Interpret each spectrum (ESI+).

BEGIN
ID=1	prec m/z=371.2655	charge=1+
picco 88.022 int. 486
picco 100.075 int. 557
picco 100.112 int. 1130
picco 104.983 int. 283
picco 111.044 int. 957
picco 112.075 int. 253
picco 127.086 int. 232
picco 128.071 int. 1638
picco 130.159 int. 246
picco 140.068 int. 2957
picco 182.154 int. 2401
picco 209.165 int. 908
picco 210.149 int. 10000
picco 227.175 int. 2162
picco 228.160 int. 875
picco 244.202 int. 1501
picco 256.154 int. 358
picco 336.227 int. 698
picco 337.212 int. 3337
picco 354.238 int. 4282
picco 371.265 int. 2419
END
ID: [M+H]+ of C18H34N4O4, probably N'-[6-[(6-amino-6-oxohexanoyl)amino]hexyl]hexanediamide, NC(=O)CCCCC(=O)NCCCCCCNC(=O)CCCCC(N)=O. It comes off at 3.5 min.
Peaks: 100.075: C5H10NO+; 100.112: C6H14N+; 111.044: C6H7O2+; 128.071: C6H10NO2+; 140.068: C5H8N4O+•; 182.154: C11H20NO+ (loss of C7H15N3O3); 209.165: C12H21N2O+ (loss of C6H14N2O3); 210.149: C12H20NO2+ (loss of C6H15N3O2); 227.175: C12H23N2O2+ (loss of C6H12N2O2); 228.160: C12H22NO3+ (loss of C6H13N3O); 244.202: C12H26N3O2+ (loss of C6H9NO2); 336.227: C18H30N3O3+ (loss of H2O + NH3); 354.238: C18H32N3O4+ (loss of NH3); 371.265: precursor
Candidates for C18H34N4O4 [M+H]+, with the chance of each: N'-[6-[(6-amino-6-oxohexanoyl)amino]hexyl]hexanediamide, NC(=O)CCCCC(=O)NCCCCCCNC(=O)CCCCC(N)=O, p=0.76; other, p=0.24

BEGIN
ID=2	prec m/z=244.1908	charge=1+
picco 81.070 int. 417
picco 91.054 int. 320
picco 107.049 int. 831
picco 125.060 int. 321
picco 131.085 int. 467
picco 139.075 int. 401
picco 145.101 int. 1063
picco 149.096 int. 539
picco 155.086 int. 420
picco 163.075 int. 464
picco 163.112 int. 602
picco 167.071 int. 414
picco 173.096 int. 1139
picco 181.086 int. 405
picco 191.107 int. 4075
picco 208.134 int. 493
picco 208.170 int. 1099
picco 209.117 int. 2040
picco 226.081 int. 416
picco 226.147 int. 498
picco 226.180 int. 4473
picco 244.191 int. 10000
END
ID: Ion formula probably C13H26NO3+. It comes off at 3.5 min.
Peaks: 81.070: C6H9+ (loss of C7H17NO3); 91.054: C7H7+ (loss of C6H19NO3); 107.049: C7H7O+ (loss of C6H19NO2); 125.060: C7H9O2+ (loss of C6H17NO); 131.085: C10H11+ (loss of C3H15NO3); 145.101: C11H13+ (loss of C2H13NO3); 149.096: C10H13O+ (loss of C3H13NO2); 163.112: C11H15O+ (loss of C2H11NO2); 208.170: C13H22NO+ (loss of 2 H2O); 226.180: C13H24NO2+ (loss of H2O); 244.191: precursor

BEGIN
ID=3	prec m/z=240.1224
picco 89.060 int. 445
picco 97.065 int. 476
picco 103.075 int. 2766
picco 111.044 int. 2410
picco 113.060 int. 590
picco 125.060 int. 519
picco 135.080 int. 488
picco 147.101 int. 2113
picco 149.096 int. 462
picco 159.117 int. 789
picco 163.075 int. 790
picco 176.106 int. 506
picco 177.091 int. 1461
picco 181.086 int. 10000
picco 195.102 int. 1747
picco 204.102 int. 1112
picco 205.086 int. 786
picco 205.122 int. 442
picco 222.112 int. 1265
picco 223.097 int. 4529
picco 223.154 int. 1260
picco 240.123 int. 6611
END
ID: Ion formula probably C12H18NO4+. It comes off at 3.5 min.
Peaks: 89.060: C4H9O2+ (loss of C8H9NO2); 97.065: C6H9O+ (loss of C6H9NO3); 103.075: C5H11O2+ (loss of C7H7NO2); 111.044: C6H7O2+ (loss of C6H11NO2); 113.060: C6H9O2+ (loss of C6H9NO2); 125.060: C7H9O2+ (loss of C5H9NO2); 135.080: C9H11O+ (loss of C3H7NO3); 147.101: C7H15O3+ (loss of C5H3NO); 149.096: C10H13O+ (loss of C2H5NO3); 163.075: C10H11O2+ (loss of C2H7NO2); 176.106: C11H14NO+ (loss of CH2O2 + H2O); 177.091: C11H13O2+ (loss of CH5NO2); 181.086: C10H13O3+ (loss of C2H5NO); 195.102: C11H15O3+ (loss of CH3NO); 204.102: C12H14NO2+ (loss of 2 H2O); 205.086: C12H13O3+ (loss of H2O + NH3); 222.112: C12H16NO3+ (loss of H2O); 223.097: C12H15O4+ (loss of NH3); 240.123: precursor

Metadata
Source given for the study: environmental samples
Acquired on: Q Exactive
Preparation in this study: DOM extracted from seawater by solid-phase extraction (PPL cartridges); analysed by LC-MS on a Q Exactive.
Setting: coral reef
Material: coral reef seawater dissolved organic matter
Extract: solid-phase extraction (PPL)
Method: Q Exactive LC-MS
Study: DOM - Curacao Coral Reef
Keywords: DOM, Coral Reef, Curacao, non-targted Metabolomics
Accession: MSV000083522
